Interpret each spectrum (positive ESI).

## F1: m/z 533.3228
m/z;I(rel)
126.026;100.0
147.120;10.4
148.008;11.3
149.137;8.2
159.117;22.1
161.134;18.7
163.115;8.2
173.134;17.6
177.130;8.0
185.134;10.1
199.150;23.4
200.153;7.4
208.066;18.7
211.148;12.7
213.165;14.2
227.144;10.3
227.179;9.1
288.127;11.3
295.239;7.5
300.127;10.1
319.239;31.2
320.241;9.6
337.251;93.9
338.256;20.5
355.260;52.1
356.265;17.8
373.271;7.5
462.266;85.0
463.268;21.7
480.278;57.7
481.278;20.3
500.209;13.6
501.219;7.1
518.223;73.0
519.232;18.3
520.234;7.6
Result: Composition C26H49N2O7S+; not identified further. This scan alone may not settle the call. Retention 4.2 min.
Peak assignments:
m/z 480.278 C26H42NO5S+ (loss of 2 H2O + NH3)
m/z 462.266 C26H40NO4S+ (loss of H9NO3)
m/z 373.271 C19H37N2O5+
m/z 355.260 C19H35N2O4+
m/z 337.251 C16H37N2O3S+
m/z 319.239 C19H31N2O2+
m/z 300.127 C14H22NO4S+
m/z 295.239 C17H31N2O2+
m/z 288.127 C13H22NO4S+
m/z 227.179 C17H23+
m/z 227.144 C16H19O+
m/z 211.148 C16H19+
m/z 208.066 C10H12N2OS+•
m/z 163.115 C8H19OS+
m/z 159.117 C12H15+
m/z 147.120 C8H19S+

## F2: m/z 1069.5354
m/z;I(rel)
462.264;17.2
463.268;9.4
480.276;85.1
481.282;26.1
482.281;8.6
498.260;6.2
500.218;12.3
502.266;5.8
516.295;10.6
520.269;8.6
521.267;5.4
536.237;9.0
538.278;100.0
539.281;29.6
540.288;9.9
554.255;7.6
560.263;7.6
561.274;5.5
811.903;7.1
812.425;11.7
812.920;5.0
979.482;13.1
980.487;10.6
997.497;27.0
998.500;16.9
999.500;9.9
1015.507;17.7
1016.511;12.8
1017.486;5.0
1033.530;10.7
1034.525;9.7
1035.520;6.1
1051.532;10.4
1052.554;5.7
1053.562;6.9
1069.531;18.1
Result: Tentative composition C52H90KN2O14S2+. Another ion of the same compound would help confirm this. Retention 4.2 min.
Peak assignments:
m/z 1033.530 C52H86KN2O12S2+ (loss of 2 H2O)
m/z 1016.511 C48H85KN2O14S2+•
m/z 998.500 C48H83KN2O13S2+•
m/z 980.487 C48H81KN2O12S2+•
m/z 979.482 C48H80KN2O12S2+ (loss of C4H10O2)

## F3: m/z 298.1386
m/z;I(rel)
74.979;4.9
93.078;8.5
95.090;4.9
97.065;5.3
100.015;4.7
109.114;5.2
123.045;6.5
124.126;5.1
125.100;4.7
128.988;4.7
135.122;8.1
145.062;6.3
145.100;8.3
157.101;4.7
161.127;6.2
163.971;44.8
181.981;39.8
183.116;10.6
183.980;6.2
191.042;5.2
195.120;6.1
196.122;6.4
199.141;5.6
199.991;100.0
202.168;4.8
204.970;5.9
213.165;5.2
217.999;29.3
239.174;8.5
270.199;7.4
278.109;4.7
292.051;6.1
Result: Low-mass fragments fit 123.045 C7H7O2+, 97.065 C6H9O+. No formula scored well. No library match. Retention 4.2 min.

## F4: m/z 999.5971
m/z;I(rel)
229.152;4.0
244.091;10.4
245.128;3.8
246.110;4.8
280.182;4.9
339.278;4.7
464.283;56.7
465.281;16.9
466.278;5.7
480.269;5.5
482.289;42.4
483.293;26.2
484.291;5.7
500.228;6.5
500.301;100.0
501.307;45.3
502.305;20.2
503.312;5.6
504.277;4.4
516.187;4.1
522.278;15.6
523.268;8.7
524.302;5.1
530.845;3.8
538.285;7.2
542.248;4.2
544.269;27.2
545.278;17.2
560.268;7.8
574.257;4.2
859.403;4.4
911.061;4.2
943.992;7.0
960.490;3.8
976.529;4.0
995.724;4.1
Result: Tentative composition C52H91N2O12S2+. Retention 5.2 min.
Peak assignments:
m/z 560.268 C30H42NO7S+
m/z 480.269 C36H34N+
m/z 466.278 C29H40NO2S+
m/z 464.283 C26H42NO4S+

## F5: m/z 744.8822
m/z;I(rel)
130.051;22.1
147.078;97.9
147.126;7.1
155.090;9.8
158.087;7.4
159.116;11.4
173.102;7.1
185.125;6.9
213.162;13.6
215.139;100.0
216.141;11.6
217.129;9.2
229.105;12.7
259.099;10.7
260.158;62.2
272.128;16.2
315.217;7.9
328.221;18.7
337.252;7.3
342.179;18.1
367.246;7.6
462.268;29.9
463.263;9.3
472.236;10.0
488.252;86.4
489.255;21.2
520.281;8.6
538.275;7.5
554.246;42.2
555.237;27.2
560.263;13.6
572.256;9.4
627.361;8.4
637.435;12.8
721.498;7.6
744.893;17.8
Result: Low-mass fragments fit 159.116 C12H15+. No formula scored well. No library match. Retention 4.8 min.

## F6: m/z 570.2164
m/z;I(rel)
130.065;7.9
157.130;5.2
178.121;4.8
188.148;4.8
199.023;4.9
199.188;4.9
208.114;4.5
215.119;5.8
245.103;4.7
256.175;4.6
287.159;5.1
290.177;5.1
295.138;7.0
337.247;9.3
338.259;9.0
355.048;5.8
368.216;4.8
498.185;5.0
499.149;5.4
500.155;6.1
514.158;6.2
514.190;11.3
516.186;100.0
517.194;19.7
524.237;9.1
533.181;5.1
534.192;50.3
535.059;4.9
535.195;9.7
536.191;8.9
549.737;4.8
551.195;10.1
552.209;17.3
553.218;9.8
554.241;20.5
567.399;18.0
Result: Mass differences fit H2O to 552.209. Low-mass fragments fit 130.065 C9H8N+. No formula scored well. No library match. Retention 4.6 min.

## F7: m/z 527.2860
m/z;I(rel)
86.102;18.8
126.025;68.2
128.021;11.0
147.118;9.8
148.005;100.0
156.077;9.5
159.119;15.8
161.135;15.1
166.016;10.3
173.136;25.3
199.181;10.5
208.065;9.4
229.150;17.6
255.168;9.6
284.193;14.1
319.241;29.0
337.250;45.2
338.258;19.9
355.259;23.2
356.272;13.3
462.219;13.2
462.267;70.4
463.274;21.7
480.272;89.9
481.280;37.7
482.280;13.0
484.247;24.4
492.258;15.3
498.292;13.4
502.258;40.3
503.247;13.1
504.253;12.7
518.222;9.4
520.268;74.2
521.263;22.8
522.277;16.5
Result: Mass differences fit CH2O2 + H2O to 463.274. Low-mass fragments fit 156.077 C6H10N3O2+. No formula scored well. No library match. Retention 4.3 min.

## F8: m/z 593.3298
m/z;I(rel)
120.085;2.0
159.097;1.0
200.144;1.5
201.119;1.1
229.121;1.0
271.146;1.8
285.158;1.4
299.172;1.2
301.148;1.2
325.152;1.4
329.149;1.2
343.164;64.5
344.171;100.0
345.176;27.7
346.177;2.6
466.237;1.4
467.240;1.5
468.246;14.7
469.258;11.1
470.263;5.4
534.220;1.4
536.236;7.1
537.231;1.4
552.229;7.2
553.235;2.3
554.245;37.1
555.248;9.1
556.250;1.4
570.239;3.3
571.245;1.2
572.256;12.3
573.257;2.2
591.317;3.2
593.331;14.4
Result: C33H45N4O6+; most likely C33H44N4O6 as [M+H]+. No structure assigned. Retention 4.5 min.

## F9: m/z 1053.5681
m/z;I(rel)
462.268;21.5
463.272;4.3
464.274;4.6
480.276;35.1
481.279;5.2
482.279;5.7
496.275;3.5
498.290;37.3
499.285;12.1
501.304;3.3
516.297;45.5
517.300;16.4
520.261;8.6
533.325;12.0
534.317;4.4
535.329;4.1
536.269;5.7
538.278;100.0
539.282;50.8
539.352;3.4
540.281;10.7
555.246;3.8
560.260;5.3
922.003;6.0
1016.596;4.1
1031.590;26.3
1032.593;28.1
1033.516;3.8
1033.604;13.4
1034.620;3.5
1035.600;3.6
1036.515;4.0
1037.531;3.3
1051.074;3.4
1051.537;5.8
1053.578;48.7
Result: Composition C52H90N2NaO14S2+; not identified further. Much of the strong signal is not assigned to this ion. Retention 4.7 min.

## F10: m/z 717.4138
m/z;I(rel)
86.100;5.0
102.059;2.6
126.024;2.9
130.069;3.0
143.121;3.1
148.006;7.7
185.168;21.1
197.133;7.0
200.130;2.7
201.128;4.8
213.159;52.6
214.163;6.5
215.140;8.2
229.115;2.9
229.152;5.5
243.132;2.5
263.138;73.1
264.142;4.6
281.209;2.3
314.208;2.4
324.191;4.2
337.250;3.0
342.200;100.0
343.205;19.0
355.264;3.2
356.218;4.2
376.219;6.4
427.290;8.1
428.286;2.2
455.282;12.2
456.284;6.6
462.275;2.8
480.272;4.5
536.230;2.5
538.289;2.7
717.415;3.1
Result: C36H57N6O9+; most likely C36H56N6O9 as [M+H]+. No structure assigned. Retention 4.3 min.
Peak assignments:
m/z 717.415 C36H57N6O9+ precursor
m/z 480.272 C24H38N3O7+
m/z 455.282 C17H39N6O8+
m/z 376.219 C15H30N5O6+
m/z 356.218 C17H30N3O5+
m/z 215.140 C10H19N2O3+
m/z 201.128 C14H17O+
m/z 197.133 C15H17+

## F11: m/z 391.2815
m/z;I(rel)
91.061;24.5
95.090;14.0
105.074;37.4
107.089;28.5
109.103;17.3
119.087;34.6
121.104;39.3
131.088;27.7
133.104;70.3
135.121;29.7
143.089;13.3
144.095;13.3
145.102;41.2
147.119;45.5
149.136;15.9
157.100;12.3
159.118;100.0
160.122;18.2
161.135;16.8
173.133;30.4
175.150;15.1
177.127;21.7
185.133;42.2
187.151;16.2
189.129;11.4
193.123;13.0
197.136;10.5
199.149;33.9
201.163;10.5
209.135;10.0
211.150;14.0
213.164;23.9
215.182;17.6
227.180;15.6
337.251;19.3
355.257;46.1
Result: Composition C24H39O4+; not identified further. This scan alone may not settle the call. Much of the strong signal is not assigned to this ion. Retention 5.2 min.

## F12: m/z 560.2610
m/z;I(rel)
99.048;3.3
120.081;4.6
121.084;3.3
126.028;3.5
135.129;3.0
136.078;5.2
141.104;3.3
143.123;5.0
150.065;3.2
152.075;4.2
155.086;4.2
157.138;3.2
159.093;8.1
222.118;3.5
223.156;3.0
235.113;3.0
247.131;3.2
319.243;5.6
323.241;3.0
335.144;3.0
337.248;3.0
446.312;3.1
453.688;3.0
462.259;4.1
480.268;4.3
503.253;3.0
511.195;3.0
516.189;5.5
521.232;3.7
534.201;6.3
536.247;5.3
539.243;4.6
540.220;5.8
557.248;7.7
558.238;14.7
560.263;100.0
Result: Low-mass fragments fit 155.086 C12H11+, 120.081 C8H10N+. No formula scored well. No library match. Retention 4.2 min.

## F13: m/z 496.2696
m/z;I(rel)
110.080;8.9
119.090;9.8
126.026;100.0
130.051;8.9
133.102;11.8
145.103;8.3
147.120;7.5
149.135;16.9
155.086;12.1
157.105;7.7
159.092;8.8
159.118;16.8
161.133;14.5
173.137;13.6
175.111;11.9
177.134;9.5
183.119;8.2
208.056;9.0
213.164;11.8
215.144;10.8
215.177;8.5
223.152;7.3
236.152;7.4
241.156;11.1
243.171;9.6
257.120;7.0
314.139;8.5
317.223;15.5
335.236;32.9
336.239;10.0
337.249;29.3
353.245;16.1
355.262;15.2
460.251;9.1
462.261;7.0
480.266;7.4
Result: Composition C26H42NO6S+; not identified further. Retention 4.4 min.

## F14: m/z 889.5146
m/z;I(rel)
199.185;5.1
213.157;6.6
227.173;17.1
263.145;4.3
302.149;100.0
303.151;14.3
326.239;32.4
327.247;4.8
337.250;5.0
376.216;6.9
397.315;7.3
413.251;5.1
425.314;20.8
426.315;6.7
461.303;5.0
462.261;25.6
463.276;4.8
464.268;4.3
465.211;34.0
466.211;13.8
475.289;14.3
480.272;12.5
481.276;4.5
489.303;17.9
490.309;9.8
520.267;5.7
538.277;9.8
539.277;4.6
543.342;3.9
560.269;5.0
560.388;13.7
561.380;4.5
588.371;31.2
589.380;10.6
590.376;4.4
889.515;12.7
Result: Tentatively CC(C)CC(N)C(=O)NC(CC(C)C)C(=O)NC(C(=O)NC(C(=O)NC(Cc1ccc(O)cc1)C(=O)N1CCCC1C(=O)NC(Cc1c[nH]c2ccccc12)C(=O)O)C(C)C)C(C)C or a related isomer (C47H68N8O9, [M+H]+). Retention 4.7 min.
Possible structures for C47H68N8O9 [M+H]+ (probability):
0.63 CC(C)CC(N)C(=O)NC(CC(C)C)C(=O)NC(C(=O)NC(C(=O)NC(Cc1ccc(O)cc1)C(=O)N1CCCC1C(=O)NC(Cc1c[nH]c2ccccc12)C(=O)O)C(C)C)C(C)C
0.37 not listed
Peak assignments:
m/z 889.515 C47H69N8O9+ precursor
m/z 397.315 C16H41N6O5+
m/z 376.216 C10H30N7O8+
m/z 327.247 C10H31N8O4+
m/z 326.239 C12H32N5O5+
m/z 227.173 C8H19N8+

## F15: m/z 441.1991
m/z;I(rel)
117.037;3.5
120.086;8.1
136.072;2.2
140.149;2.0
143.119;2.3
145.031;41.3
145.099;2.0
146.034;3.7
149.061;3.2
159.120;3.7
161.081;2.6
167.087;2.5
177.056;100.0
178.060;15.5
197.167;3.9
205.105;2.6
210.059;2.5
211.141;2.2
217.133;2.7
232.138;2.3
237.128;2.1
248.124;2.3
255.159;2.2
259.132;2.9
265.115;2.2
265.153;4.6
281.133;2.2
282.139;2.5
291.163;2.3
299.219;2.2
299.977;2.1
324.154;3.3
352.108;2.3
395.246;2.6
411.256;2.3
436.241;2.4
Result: Tentative composition C24H29N2O6+. This scan alone may not settle the call. Retention 4.3 min.

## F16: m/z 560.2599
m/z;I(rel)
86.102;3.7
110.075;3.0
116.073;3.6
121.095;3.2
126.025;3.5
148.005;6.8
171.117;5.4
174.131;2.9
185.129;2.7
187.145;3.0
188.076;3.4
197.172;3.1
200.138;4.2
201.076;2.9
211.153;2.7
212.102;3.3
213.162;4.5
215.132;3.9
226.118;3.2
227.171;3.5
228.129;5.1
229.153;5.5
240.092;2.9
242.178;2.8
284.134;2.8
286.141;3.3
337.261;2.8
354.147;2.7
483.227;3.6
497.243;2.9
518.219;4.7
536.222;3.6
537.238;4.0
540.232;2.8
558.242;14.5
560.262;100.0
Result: Mass differences fit C3H6 to 518.219. Low-mass fragments fit 171.117 C13H15+. No formula scored well. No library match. Retention 4.3 min.

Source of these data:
Sample origin: Mus musculus
Instrument: maXis 4G
Study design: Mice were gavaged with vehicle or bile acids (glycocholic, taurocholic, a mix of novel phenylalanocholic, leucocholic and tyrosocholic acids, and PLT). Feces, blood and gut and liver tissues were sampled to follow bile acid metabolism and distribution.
Sample: material: duodenum; extract: methanol-water (7:3); treatment: PLT bile acid gavage
Title: Bile acids gavage experiment
Tags: bile acids, mice
Repository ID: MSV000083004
